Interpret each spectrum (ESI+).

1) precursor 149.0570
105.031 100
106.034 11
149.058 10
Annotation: Ion formula C7H10NaO2+; adduct and structure open. This scan alone may not settle the call. Confidence 0.93. Retention 5.6 min.
Annotated peaks: 149.058: precursor | 105.031: C5H6NaO+ loss of C2H4O

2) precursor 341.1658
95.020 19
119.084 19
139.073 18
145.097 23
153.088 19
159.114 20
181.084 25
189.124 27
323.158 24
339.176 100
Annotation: Unassigned. Retention 3.3 min.

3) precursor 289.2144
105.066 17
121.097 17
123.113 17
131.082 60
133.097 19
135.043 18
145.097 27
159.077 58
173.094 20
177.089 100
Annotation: Ion formula C19H29O2+; adduct and structure open. This scan alone may not settle the call. Much of the strong signal is not assigned to this ion. Retention 3.8 min.

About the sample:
Species: Atta texana
MS platform: maXis
This injection: extract: dichloromethane-methanol (2:1); method: C18 reversed phase LC, maXis Q-TOF, ESI positive; material: fungus garden; setting: fungus garden layer D
Dataset: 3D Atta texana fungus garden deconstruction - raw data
